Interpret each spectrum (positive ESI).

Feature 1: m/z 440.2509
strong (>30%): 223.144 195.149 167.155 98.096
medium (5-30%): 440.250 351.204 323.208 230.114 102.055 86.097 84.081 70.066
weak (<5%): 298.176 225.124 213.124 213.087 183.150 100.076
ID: Ion formula probably C20H34N5O6+. Another ion of the same compound would help confirm this. Estimated probability 0.59. Eluted at 2.3 min.
Peak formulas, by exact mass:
  m/z 440.250 C20H34N5O6+ precursor
  m/z 351.204 C17H27N4O4+ (loss of C3H7NO2)
  m/z 323.208 C16H27N4O3+
  m/z 230.114 C9H16N3O4+
  m/z 223.144 C12H19N2O2+
  m/z 213.087 C9H13N2O4+
  m/z 195.149 C11H19N2O+
  m/z 167.155 C10H19N2+
  m/z 102.055 C4H8NO2+
  m/z 100.076 C5H10NO+
  m/z 98.096 C6H12N+
  m/z 86.097 C5H12N+
  m/z 84.081 C5H10N+
  m/z 70.066 C4H8N+

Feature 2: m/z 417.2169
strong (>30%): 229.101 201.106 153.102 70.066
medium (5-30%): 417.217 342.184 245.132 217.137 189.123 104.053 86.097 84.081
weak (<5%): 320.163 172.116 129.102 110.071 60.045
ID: C18H33N4O5S+; most likely C18H32N4O5S as [M+H]+. No structure assigned. Likely class: Polypeptides. Estimated probability 0.83. Eluted at 2.3 min.
Ranked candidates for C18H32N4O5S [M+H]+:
  CSCCC(NC(=O)C1CCCN1)C(=O)NC(CC(C)C)C(=O)NCC(=O)O (in silico) (0.12)
  something else (0.88)
Peak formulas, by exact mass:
  m/z 417.217 C18H33N4O5S+ precursor
  m/z 320.163 C13H26N3O4S+ (loss of C5H7NO)
  m/z 245.132 C11H21N2O2S+
  m/z 217.137 C10H21N2OS+
  m/z 201.106 C9H17N2OS+
  m/z 189.123 C8H17N2O3+
  m/z 153.102 C8H13N2O+
  m/z 104.053 C4H10NS+
  m/z 86.097 C5H12N+
  m/z 84.081 C5H10N+
  m/z 70.066 C4H8N+

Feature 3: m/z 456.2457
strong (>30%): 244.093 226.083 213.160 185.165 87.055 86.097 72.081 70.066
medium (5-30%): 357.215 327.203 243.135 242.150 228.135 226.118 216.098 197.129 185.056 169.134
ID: C20H34N5O7+; most likely C20H33N5O7 as [M+H]+. No structure assigned. Estimated probability 0.70. Eluted at 2.7 min.
Peak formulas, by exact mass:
  m/z 357.215 C18H31NO6+•
  m/z 327.203 C15H27N4O4+
  m/z 244.093 C9H14N3O5+
  m/z 243.135 C11H19N2O4+
  m/z 242.150 C11H20N3O3+
  m/z 228.135 C10H18N3O3+
  m/z 226.083 C9H12N3O4+
  m/z 216.098 C8H14N3O4+
  m/z 213.160 C11H21N2O2+
  m/z 197.129 C10H17N2O2+
  m/z 185.165 C10H21N2O+
  m/z 185.056 C7H9N2O4+
  m/z 169.134 C9H17N2O+
  m/z 87.055 C3H7N2O+
  m/z 86.097 C5H12N+
  m/z 72.081 C4H10N+
  m/z 70.066 C4H8N+

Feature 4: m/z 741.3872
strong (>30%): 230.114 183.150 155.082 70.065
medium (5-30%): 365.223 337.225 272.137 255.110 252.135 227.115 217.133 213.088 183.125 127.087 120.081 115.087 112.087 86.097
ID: Small ions: 155.082 C7H11N2O2+, 120.081 C8H10N+, 112.087 C5H10N3+, 86.097 C5H12N+, 70.065 C4H8N+. Commonly read as 120.081 (phenylalanine immonium), 70.065 (proline immonium), though other structures fit. Eluted at 3.1 min.

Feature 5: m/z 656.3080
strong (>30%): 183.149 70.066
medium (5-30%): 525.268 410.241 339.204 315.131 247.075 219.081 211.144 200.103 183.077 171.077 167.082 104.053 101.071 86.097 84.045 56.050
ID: Small ions: 171.077 C7H11N2O3+, 167.082 C8H11N2O2+, 101.071 C4H9N2O+, 86.097 C5H12N+, 84.045 C4H6NO+, 70.066 C4H8N+. Commonly read as 86.097 (leucine or isoleucine immonium), 70.066 (proline immonium), though other structures fit. Eluted at 4.4 min.

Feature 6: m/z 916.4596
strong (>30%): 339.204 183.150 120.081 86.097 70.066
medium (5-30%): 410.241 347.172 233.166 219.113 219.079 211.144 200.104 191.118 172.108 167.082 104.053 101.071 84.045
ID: Ion formula probably C51H62N7O9+. Estimated probability 0.55. Eluted at 4.4 min.
Peak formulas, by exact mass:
  m/z 410.241 C19H32N5O5+
  m/z 347.172 C17H23N4O4+
  m/z 339.204 C16H27N4O4+
  m/z 219.113 C12H15N2O2+
  m/z 211.144 C11H19N2O2+
  m/z 200.104 C8H14N3O3+
  m/z 191.118 C11H15N2O+
  m/z 183.150 C10H19N2O+
  m/z 172.108 C7H14N3O2+
  m/z 167.082 C8H11N2O2+
  m/z 120.081 C8H10N+
  m/z 101.071 C4H9N2O+
  m/z 86.097 C5H12N+
  m/z 84.045 C4H6NO+
  m/z 70.066 C4H8N+

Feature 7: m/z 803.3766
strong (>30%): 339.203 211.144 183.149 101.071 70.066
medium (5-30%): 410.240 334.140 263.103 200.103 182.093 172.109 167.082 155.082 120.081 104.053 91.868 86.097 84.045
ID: Small ions: 172.109 C7H14N3O2+, 167.082 C8H11N2O2+, 155.082 C7H11N2O2+, 120.081 C8H10N+, 101.071 C4H9N2O+, 86.097 C5H12N+, 84.045 C4H6NO+, 70.066 C4H8N+. Commonly read as 120.081 (phenylalanine immonium), 86.097 (leucine or isoleucine immonium), 70.066 (proline immonium), though other structures fit. Eluted at 4.4 min.

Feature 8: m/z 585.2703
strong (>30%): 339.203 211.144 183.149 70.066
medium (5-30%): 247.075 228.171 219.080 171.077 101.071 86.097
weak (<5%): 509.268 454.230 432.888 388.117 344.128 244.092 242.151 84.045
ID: Ion formula probably C25H41N6O8S+. Estimated probability 0.55. Eluted at 4.4 min.
Peak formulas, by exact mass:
  m/z 454.230 C20H32N5O7+
  m/z 228.171 C11H22N3O2+
  m/z 211.144 C11H19N2O2+
  m/z 183.149 C10H19N2O+
  m/z 171.077 C7H11N2O3+
  m/z 101.071 C4H9N2O+
  m/z 86.097 C5H12N+
  m/z 70.066 C4H8N+

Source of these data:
Organism listed for the study: Bacteria
Mass spectrometer: Q Exactive
Strain: JB232
Data set: Cheese culture extracts 20190516
Keywords: cheese, bacteria, siderophore
